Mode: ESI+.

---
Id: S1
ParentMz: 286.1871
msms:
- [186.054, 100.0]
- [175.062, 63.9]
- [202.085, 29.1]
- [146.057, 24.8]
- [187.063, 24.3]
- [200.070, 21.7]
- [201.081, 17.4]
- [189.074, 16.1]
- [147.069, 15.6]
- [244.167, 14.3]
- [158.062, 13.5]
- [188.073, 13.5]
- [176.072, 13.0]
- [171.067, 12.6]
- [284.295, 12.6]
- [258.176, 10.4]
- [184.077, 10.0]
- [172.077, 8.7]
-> Likely calcium adduct ion: CaC15H29NNa+. (p = 0.79). tR 362 s.

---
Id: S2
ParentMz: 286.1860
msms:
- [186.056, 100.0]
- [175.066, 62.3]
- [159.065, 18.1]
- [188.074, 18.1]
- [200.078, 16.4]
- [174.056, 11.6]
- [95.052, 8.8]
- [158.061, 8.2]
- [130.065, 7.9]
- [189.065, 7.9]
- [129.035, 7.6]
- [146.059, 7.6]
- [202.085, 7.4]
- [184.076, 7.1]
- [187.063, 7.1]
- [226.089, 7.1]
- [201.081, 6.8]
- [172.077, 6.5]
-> Likely calcium adduct ion: CaC17H28N+. A better scan would help confirm this. (p = 0.64). tR 368 s.

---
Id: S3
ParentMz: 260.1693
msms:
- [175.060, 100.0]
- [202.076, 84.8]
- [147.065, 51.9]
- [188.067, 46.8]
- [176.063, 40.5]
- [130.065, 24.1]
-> Likely calcium adduct ion: CaC15H26N+. A better scan would help confirm this. (p = 0.70). tR 371 s.

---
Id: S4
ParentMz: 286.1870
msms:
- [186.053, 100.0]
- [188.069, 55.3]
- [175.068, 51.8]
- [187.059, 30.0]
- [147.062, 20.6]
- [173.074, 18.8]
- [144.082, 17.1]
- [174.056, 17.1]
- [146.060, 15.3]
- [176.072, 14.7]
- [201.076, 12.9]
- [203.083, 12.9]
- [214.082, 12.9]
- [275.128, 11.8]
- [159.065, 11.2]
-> Likely calcium adduct ion: CaC17H28N+. (p = 0.81). tR 373 s.

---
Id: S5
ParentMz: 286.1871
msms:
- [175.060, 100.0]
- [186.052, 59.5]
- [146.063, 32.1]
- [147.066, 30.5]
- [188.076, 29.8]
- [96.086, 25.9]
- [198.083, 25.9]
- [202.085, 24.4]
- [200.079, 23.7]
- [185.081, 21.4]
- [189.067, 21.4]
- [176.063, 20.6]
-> Likely calcium adduct ion: CaC17H28N+. A better scan would help confirm this. (p = 0.68). tR 383 s.

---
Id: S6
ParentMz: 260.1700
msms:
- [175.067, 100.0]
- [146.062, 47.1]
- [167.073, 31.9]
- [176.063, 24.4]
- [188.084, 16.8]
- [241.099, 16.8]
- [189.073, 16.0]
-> Likely calcium adduct ion: CaC15H26N+. A better scan would help confirm this. (p = 0.73). tR 394 s.

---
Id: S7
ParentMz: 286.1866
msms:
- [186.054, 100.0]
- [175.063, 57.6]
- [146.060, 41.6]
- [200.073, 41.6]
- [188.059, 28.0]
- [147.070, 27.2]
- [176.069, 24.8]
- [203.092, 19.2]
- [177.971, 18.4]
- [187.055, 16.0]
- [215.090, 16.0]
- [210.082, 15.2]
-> Likely calcium adduct ion: CaC17H28N+. A better scan would help confirm this. (p = 0.66). tR 394 s.

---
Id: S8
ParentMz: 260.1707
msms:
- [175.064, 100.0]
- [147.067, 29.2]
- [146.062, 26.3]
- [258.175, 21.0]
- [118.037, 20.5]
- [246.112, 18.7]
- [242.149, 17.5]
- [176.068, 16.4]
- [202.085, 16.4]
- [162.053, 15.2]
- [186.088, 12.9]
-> Likely calcium adduct ion: CaC15H26N+. A better scan would help confirm this. (p = 0.69). tR 402 s.

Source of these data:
Organism: Pseudomonas aeruginosa
Mass spectrometer: microTOF LC
Genotype: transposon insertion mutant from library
Strain: PA14
Extract: ethyl acetate/methanol
Dataset: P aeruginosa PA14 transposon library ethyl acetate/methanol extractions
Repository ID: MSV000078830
